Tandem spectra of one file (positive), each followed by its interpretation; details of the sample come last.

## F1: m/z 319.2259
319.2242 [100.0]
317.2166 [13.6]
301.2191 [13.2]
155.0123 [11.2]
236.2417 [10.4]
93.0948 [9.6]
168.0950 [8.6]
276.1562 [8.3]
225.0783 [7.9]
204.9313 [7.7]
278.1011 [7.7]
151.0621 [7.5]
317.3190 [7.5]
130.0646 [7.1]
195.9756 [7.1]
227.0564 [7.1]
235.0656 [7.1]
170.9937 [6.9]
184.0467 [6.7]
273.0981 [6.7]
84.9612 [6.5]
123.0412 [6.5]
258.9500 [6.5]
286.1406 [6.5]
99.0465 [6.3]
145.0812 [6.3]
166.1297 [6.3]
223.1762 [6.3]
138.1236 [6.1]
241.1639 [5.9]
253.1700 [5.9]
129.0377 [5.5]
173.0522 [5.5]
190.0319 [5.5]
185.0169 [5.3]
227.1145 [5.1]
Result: Best ion formula, uncertain: C18H32NaO3+. This ion alone may not settle the call. tR 5.2 min.

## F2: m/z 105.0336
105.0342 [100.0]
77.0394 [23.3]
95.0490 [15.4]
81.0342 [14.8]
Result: The ion is C7H5O+. This scan alone may not settle the call. tR 5.3 min.

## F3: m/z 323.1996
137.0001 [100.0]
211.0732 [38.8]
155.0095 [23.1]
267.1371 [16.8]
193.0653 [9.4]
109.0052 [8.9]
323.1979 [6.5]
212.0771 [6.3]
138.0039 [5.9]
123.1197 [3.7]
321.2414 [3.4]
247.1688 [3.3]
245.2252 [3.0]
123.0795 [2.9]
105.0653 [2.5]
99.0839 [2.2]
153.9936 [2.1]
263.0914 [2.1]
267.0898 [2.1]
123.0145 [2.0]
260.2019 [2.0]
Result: Mass differences fit C4H8 to 267.1371. Formula candidates: C15H32O5P+ (score 0.50, explains 42%). If right, neutral C15H31O5P, [M+H]+. Assuming C15H32O5P+: fragment formulas: 267.1371 C11H24O5P+, 211.0732 C7H16O5P+, 137.0001 C3H6O4P+, 109.0052 C2H6O3P+. tR 5.2 min.

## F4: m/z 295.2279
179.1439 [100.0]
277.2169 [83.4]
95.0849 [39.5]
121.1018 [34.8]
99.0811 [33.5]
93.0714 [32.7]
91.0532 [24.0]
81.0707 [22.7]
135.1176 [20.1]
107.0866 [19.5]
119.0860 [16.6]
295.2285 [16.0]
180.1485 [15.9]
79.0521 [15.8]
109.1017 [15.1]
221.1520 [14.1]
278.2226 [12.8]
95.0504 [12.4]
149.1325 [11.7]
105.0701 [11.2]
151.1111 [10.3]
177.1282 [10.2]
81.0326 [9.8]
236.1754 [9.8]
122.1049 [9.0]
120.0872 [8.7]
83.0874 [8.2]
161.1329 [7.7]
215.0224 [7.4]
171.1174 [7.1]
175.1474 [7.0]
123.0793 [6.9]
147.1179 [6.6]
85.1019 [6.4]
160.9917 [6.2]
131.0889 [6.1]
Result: A weak lead: FA 18:3;O, C18H30O3, [M+H]+. tR 5.4 min.
Fragment ions: 81.0707 = C6H9+; 85.1019 = C6H13+; 95.0849 = C7H11+; 99.0811 = C6H11O+; 105.0701 = C8H9+; 107.0866 = C8H11+; 109.1017 = C8H13+; 119.0860 = C9H11+; 121.1018 = C9H13+; 135.1176 = C10H15+; 147.1179 = C11H15+; 149.1325 = C11H17+; 151.1111 = C10H15O+; 161.1329 = C12H17+; 177.1282 = C12H17O+; 179.1439 = C12H19O+; 277.2169 = C18H29O2+ (loss of H2O); 295.2285 = C18H31O3+ precursor

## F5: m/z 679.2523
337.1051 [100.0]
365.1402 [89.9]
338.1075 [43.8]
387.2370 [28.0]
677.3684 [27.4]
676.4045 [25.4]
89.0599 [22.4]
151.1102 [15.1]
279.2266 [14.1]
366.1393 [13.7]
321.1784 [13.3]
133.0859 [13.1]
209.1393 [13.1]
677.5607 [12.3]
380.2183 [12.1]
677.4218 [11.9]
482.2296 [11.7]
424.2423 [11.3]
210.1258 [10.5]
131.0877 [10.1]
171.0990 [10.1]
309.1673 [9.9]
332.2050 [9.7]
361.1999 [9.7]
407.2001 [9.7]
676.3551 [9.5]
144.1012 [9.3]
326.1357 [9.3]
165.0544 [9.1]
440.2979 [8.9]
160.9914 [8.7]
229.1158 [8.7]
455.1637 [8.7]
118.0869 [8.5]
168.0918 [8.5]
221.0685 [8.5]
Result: Low-mass fragments fit 133.0859 C6H13O3+, 118.0869 C5H12NO2+, 89.0599 C4H9O2+. Often a marker: 89.0599 (polyethylene glycol unit); isomers are possible. tR 5.4 min.

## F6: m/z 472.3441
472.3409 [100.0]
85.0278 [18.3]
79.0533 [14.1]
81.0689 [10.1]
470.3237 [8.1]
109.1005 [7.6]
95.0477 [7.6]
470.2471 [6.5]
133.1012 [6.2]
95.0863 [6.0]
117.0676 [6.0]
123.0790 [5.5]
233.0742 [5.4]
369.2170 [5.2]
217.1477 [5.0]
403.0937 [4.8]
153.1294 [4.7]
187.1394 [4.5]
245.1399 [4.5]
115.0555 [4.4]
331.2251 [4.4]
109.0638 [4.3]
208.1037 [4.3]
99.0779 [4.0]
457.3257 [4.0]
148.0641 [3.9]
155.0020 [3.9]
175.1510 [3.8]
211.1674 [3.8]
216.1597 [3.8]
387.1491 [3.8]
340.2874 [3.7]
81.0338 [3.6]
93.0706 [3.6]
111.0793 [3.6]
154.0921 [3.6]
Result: Best ion formula, uncertain: C29H46NO4+. tR 5.2 min.

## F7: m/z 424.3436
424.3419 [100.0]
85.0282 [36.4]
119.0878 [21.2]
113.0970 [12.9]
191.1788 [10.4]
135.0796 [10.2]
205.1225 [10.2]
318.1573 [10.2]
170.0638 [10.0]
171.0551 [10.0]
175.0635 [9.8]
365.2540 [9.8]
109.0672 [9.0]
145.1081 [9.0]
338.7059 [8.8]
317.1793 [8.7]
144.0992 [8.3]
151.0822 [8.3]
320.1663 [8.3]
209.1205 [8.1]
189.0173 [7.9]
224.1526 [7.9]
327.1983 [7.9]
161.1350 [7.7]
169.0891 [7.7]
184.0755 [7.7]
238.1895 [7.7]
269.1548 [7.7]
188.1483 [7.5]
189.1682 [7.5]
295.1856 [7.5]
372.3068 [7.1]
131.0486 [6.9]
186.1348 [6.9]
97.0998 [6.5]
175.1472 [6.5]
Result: Best ion formula, uncertain: C25H46NO4+. tR 5.2 min.

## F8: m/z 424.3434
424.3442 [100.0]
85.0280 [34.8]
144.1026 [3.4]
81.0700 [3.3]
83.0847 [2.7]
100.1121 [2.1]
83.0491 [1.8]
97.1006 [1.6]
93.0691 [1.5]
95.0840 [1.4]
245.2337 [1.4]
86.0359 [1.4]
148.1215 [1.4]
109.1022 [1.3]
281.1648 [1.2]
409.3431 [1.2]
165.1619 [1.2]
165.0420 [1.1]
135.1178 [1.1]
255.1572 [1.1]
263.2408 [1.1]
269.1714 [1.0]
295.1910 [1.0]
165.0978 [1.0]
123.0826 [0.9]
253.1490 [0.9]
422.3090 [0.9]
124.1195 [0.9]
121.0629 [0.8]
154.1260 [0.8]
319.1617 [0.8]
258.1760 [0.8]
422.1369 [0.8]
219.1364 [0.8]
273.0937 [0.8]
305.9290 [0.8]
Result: The ion is C25H46NO4+. tR 5.2 min.
Fragment ions: 81.0700 = C6H9+; 83.0491 = C5H7O+; 83.0847 = C6H11+; 85.0280 = C4H5O2+; 93.0691 = C7H9+; 97.1006 = C7H13+; 100.1121 = C6H14N+; 144.1026 = C7H14NO2+; 424.3442 = C25H46NO4+ precursor

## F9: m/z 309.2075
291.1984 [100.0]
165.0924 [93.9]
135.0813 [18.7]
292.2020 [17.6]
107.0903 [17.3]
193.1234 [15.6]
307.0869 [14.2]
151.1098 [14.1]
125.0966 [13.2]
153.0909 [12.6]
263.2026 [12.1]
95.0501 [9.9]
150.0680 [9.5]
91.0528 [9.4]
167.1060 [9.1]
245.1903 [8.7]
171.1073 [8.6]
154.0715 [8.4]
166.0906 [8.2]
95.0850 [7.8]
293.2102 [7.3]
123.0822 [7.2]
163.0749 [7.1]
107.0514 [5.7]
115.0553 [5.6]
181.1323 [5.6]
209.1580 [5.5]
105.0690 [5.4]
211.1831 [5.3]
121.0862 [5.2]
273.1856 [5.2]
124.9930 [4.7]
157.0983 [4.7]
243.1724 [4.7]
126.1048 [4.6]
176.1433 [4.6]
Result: Best ion formula, uncertain: C18H29O4+. This scan alone may not settle the call. tR 5.2 min.

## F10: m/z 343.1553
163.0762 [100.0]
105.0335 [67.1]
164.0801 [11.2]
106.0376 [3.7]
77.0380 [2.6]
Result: Likely Di(propylene glycol) dibenzoate, CC(COCC(C)OC(=O)c1ccccc1)OC(=O)c1ccccc1 or a close isomer (C20H22O5, [M+H]+). tR 5.3 min.
Structure candidates for C20H22O5 [M+H]+, most likely first: Di(propylene glycol) dibenzoate, CC(COCC(C)OC(=O)c1ccccc1)OC(=O)c1ccccc1 (0.31); 2-(2-benzoyloxypropoxy)propyl benzoate, CC(COC(=O)c1ccccc1)OCC(C)OC(=O)c1ccccc1 (0.11); 3-(3-benzoyloxypropoxy)propyl benzoate, O=C(OCCCOCCCOC(=O)c1ccccc1)c1ccccc1 (0.10); 2-(1-benzoyloxypropan-2-yloxy)propyl benzoate, CC(COC(=O)c1ccccc1)OC(C)COC(=O)c1ccccc1 (0.09); none of these (0.39)
Fragment ions: 105.0335 = C7H5O+; 163.0762 = C10H11O2+

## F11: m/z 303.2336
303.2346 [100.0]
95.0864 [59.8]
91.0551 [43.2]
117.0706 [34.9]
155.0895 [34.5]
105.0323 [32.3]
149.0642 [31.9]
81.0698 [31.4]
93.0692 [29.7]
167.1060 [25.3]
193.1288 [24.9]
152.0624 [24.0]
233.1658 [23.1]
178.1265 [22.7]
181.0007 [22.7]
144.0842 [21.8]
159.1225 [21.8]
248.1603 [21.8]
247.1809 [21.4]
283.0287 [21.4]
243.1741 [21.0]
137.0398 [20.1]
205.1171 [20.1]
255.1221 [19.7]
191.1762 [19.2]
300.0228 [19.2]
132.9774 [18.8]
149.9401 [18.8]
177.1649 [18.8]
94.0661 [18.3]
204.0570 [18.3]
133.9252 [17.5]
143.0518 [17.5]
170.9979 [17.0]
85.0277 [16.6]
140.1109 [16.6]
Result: Low-mass fragments fit 117.0706 C9H9+, 81.0698 C6H9+. tR 5.4 min.

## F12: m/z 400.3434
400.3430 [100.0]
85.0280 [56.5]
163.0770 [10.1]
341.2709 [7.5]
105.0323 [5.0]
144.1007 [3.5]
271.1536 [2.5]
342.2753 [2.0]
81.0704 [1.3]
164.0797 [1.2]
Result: The ion is C23H46NO4+. Class: Fatty Acyls. This scan alone may not settle the call. tR 5.4 min.
Fragment ions: 85.0280 = C4H5O2+; 400.3430 = C23H46NO4+ precursor

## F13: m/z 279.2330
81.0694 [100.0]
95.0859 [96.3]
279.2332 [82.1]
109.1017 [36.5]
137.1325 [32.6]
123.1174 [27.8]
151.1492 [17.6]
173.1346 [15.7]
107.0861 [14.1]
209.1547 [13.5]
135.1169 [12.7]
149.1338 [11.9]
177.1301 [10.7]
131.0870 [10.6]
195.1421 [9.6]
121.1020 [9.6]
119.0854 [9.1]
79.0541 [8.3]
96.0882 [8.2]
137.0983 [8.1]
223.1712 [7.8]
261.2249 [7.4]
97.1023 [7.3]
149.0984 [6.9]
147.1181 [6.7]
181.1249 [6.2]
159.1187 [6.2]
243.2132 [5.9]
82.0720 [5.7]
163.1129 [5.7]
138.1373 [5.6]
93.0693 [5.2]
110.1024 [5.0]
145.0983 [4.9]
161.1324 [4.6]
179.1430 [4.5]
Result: Likely the lipid FA 18:3 (C18H30O2, [M+H]+). tR 5.3 min.
Fragment ions: 79.0541 = C6H7+; 81.0694 = C6H9+; 93.0693 = C7H9+; 95.0859 = C7H11+; 97.1023 = C7H13+; 107.0861 = C8H11+; 109.1017 = C8H13+; 119.0854 = C9H11+; 121.1020 = C9H13+; 123.1174 = C9H15+; 135.1169 = C10H15+; 137.1325 = C10H17+; 147.1181 = C11H15+; 151.1492 = C11H19+; 161.1324 = C12H17+; 163.1129 = C11H15O+; 179.1430 = C12H19O+; 209.1547 = C13H21O2+ (loss of C5H10); 279.2332 = C18H31O2+ precursor

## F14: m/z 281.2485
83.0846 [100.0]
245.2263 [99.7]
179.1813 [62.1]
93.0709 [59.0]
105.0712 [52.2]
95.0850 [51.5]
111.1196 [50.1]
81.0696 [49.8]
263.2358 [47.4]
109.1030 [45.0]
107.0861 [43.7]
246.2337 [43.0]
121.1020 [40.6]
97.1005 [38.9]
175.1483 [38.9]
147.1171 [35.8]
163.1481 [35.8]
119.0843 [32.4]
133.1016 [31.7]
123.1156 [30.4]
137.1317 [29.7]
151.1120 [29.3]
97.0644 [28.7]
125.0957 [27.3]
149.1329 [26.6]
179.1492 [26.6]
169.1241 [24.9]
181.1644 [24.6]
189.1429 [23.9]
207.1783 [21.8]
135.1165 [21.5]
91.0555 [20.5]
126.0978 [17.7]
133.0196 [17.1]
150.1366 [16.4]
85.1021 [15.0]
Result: The ion is C18H33O2+. This scan alone may not settle the call. tR 5.4 min.

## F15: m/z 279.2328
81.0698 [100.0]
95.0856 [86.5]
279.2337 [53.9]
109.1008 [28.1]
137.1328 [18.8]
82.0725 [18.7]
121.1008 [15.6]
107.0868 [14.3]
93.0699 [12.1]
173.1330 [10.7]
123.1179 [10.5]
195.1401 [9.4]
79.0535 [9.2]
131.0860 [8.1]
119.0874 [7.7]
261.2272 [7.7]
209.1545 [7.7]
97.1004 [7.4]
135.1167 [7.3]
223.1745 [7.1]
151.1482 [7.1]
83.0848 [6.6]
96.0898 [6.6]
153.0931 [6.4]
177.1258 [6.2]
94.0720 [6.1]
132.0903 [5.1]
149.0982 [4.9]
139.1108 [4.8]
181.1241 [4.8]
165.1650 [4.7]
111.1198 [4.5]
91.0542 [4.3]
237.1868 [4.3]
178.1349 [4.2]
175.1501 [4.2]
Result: Likely the lipid FA 18:3 (C18H30O2, [M+H]+). tR 5.3 min.
Fragment ions: 79.0535 = C6H7+; 81.0698 = C6H9+; 83.0848 = C6H11+; 91.0542 = C7H7+; 93.0699 = C7H9+; 95.0856 = C7H11+; 109.1008 = C8H13+; 121.1008 = C9H13+; 123.1179 = C9H15+; 131.0860 = C10H11+; 135.1167 = C10H15+; 137.1328 = C10H17+; 151.1482 = C11H19+; 165.1650 = C12H21+; 209.1545 = C13H21O2+ (loss of C5H10); 279.2337 = C18H31O2+ precursor

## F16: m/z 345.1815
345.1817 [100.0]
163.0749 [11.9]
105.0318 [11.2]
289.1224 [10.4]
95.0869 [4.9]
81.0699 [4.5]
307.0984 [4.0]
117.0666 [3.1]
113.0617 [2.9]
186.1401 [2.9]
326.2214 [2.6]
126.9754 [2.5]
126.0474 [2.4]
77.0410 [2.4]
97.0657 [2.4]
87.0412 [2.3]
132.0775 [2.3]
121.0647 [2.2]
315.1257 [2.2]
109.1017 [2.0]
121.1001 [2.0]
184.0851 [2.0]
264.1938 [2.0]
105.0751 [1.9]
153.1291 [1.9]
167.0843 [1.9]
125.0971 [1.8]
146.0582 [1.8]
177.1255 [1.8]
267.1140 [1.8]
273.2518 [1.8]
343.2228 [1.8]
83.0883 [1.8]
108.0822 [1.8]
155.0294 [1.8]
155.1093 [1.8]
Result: Best ion formula, uncertain: C19H25N2O4+. This scan alone may not settle the call. tR 5.2 min.

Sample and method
Sample origin: Homo sapiens
MS platform: maXis
Sample metadata: cesarean delivery: Yes; treatment: antibiotic use: <6 months; extract: 90% ethanol; clinical group: rotavirus vaccine responder; material: stool
Dataset: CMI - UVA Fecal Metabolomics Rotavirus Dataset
